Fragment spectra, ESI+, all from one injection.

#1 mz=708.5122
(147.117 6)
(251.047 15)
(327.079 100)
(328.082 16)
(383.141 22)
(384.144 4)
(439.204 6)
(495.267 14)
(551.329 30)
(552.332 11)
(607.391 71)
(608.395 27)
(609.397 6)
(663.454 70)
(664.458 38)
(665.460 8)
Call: Mass differences fit C2H7N to 663.454. Fragments with one fitting formula: 147.117 C11H15+. Retention time: 1459 s.

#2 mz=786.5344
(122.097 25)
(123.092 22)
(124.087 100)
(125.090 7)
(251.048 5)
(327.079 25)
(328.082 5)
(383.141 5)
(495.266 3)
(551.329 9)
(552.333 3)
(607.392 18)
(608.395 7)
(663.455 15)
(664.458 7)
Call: Fragments with one fitting formula: 124.087 C6H10N3+, 123.092 C7H11N2+, 122.097 C8H12N+. Retention time: 1457 s.

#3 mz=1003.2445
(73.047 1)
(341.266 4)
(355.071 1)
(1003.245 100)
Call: Likely siloxane background ion. Retention time: 1460 s.

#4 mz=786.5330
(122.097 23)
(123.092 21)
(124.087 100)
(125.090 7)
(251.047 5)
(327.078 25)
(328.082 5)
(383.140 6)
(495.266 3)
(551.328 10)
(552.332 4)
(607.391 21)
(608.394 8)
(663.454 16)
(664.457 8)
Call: Fragments with one fitting formula: 124.087 C6H10N3+, 123.092 C7H11N2+, 122.097 C8H12N+. Retention time: 1456 s.

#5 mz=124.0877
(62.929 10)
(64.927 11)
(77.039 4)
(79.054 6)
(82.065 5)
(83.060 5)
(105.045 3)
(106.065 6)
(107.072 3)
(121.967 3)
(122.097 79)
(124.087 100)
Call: Fragments with one fitting formula: 83.060 C4H7N2+, 82.065 C5H8N+, 79.054 C6H7+, 77.039 C6H5+. Retention time: 1464 s.

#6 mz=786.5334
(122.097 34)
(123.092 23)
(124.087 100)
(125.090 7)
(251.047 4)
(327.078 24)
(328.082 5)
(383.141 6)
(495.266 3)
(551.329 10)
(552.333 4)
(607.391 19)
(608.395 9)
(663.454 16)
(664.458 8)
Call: Fragments with one fitting formula: 124.087 C6H10N3+, 123.092 C7H11N2+, 122.097 C8H12N+. Retention time: 1460 s.

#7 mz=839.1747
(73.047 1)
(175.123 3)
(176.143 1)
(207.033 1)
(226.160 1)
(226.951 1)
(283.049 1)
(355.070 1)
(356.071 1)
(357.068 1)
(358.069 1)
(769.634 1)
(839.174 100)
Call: Likely siloxane background ion. A better scan would help confirm this. Retention time: 1455 s.

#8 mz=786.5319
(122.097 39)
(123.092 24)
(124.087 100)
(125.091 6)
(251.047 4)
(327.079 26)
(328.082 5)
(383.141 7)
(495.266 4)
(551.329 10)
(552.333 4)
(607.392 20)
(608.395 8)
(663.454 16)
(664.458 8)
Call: Fragments with one fitting formula: 124.087 C6H10N3+, 123.092 C7H11N2+, 122.097 C8H12N+. Retention time: 1462 s.

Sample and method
Species: Pseudo-nitzschia multistriata
Mass spectrometer: Bruker Daltonics maXis series
Preparation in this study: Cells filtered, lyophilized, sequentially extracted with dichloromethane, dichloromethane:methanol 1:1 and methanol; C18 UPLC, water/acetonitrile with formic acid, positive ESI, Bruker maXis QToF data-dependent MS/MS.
Material: cell pellet endo-metabolites
Medium: artificial sea water
Title: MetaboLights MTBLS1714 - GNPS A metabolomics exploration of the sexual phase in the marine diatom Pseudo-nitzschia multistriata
Tags: GNPS Metabolomics MetaboLights
Accession: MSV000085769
